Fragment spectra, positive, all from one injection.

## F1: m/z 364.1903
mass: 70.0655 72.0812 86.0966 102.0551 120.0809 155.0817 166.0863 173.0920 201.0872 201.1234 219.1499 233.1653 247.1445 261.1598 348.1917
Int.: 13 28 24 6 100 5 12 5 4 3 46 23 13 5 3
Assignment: Best ion formula, uncertain: C15H30N3O5S+. The call may need more than this one scan. (p = 0.69). RT = 178 s

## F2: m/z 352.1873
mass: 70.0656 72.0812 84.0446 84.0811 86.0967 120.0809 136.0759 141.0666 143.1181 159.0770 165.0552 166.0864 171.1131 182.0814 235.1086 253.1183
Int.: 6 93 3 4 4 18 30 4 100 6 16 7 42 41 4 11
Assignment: Peaks explained: 182.0814 C9H12NO3+, 171.1131 C8H15N2O2+, 143.1181 C7H15N2O+, 136.0759 C8H10NO+, 120.0809 C8H10N+, 72.0812 C4H10N+. [M+H]+ of C17H25N3O5; a weak lead is Ala-Val-Tyr, CC(N)C(=O)NC(C(=O)NC(Cc1ccc(O)cc1)C(=O)O)C(C)C or something close to it. Class: Polypeptides. (p = 0.50). RT = 145 s.
Candidates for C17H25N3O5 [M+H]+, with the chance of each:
50% Ala-Val-Tyr, CC(N)C(=O)NC(C(=O)NC(Cc1ccc(O)cc1)C(=O)O)C(C)C
10% Val-Ala-Tyr, CC(NC(=O)C(N)C(C)C)C(=O)NC(Cc1ccc(O)cc1)C(=O)O
8% Gly-Leu-Tyr, CC(C)CC(NC(=O)CN)C(=O)NC(Cc1ccc(O)cc1)C(=O)O
32% something else

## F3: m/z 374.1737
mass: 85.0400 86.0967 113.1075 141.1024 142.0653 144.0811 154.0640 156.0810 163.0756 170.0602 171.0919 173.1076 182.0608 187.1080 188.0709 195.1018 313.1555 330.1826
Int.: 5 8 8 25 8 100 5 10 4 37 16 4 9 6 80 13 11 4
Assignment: Fragments with one fitting formula: 171.0919 C11H11N2+, 156.0810 C11H10N+, 144.0811 C10H10N+, 142.0653 C10H8N+, 141.1024 C7H13N2O+, 113.1075 C6H13N2+, 86.0967 C5H12N+. No confident formula. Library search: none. RT = 427 s

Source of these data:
Sample origin: Bacteroides thetaiotaomicron
Instrument: Q Exactive
Run details: extract: C18 SPE, methanol-water (1:1); strain: VPI-5482; treatment: Lettuce extract; time: 0 h; method: C18 reverse phase, positive mode, Q Exactive; medium: PSB
Dataset: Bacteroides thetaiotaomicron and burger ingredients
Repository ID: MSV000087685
